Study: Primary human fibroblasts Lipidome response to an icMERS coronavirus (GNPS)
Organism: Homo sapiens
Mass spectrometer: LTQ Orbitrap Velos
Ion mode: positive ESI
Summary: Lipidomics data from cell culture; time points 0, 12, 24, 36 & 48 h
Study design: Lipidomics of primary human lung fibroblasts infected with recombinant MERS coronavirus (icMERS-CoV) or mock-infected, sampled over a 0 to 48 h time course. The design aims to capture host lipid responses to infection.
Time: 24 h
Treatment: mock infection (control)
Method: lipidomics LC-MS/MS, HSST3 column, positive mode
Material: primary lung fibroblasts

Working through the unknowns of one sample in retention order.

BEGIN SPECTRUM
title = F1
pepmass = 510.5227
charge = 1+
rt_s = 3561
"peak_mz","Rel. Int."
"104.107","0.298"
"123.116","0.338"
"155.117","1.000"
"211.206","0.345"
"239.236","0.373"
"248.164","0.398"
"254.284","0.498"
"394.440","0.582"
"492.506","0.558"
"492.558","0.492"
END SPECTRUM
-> Ion C33H68NO2+, likely [M+H]+ of C33H67NO2; structure open. A better scan would help confirm this.
Fragment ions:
- m/z 104.107 C5H14NO+
- m/z 123.116 C9H15+
- m/z 211.206 C14H27O+
- m/z 239.236 C16H31O+
- m/z 254.284 C17H36N+
- m/z 394.440 C27H56N+

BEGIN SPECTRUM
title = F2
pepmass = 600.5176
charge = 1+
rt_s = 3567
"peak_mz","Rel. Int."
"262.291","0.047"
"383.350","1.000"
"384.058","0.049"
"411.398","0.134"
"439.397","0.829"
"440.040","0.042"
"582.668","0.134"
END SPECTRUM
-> Composition C35H70NO6+; not identified further. A better scan would help confirm this.

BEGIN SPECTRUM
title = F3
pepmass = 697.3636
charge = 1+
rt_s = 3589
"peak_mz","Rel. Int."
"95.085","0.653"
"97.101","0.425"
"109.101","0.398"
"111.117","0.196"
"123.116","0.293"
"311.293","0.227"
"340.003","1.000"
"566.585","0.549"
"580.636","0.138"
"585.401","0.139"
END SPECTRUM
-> By mass alone: 123.116 C9H15+, 111.117 C8H15+, 109.101 C8H13+, 97.101 C7H13+, 95.085 C7H11+.

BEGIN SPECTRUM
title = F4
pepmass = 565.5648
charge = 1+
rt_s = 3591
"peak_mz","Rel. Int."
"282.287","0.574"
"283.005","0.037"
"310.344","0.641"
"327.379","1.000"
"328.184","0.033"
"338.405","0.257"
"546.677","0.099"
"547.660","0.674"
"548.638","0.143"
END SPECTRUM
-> Composition C36H73N2O2+; not identified further. A better scan would help confirm this. Much of the strong signal is not assigned to this ion.

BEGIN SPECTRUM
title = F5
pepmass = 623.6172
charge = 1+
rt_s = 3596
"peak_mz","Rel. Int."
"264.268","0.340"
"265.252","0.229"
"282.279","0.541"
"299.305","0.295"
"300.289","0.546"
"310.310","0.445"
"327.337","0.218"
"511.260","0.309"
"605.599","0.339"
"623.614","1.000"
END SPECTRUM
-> No annotation.

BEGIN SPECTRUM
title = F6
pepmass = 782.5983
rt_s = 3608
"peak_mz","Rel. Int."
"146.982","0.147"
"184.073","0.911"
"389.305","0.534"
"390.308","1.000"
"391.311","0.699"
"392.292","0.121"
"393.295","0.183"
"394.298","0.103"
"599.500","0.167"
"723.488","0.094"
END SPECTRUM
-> Best ion formula, uncertain: C45H85NO7P+. A better scan would help confirm this.
Fragment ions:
- m/z 184.073 C5H15NO4P+
- m/z 389.305 C25H41O3+
- m/z 599.500 C39H67O4+

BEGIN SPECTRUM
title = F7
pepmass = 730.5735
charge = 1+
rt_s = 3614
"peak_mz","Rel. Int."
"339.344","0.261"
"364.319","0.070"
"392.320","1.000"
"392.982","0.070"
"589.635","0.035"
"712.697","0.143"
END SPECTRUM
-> Composition C41H81NO7P+; not identified further. Class: Glycerophospholipids. A better scan would help confirm this.
Fragment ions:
- m/z 364.319 C23H42NO2+

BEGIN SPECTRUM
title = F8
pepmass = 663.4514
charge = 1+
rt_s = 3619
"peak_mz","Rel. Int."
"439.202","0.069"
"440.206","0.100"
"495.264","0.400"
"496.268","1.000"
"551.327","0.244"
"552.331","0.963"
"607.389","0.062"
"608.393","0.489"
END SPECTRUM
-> Composition C42H64O4P+; not identified further. Much of the strong signal is not assigned to this ion.

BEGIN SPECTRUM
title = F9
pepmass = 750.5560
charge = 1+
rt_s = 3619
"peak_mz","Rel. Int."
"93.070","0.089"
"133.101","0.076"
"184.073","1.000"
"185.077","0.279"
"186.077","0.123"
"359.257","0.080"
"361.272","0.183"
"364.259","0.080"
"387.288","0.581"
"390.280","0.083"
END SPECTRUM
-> By mass alone: 133.101 C10H13+, 93.070 C7H9+.

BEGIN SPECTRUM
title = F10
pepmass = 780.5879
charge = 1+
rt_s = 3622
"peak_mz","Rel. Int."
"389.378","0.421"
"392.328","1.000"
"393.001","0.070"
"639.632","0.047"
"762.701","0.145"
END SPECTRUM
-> Best ion formula, uncertain: C45H83NO7P+. Class: Glycerophospholipids.
Fragment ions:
- m/z 389.378 C27H49O+
- m/z 392.328 C21H47NO3P+

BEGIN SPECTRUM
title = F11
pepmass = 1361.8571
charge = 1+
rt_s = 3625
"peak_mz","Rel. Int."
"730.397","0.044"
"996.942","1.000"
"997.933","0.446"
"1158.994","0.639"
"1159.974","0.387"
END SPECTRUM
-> Best ion formula, uncertain: C68H126N2NaO23+. A better scan would help confirm this.

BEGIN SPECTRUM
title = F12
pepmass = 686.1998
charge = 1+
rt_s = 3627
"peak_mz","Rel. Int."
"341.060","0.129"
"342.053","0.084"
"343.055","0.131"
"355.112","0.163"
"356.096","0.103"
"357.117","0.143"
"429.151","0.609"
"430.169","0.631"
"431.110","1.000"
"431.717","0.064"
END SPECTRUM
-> Likely siloxane background ion. A better scan would help confirm this.

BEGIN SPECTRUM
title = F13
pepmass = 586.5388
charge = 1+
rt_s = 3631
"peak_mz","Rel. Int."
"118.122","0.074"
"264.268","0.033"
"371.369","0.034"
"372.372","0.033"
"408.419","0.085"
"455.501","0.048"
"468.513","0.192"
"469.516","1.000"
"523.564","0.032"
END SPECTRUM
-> Best ion formula, uncertain: C35H72NO5+. A better scan would help confirm this.

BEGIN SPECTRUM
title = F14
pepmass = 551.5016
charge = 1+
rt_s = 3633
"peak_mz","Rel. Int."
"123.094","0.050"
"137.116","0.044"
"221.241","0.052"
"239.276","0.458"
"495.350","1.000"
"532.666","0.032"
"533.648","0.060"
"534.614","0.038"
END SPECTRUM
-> Composition C35H67O4+; not identified further. A better scan would help confirm this.

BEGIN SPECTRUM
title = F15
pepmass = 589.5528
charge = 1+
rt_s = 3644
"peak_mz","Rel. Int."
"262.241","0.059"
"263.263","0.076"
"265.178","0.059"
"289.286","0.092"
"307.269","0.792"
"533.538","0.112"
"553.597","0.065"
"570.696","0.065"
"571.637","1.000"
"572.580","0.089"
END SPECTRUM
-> Composition C39H73O3+; not identified further. A better scan would help confirm this. Much of the strong signal is not assigned to this ion.
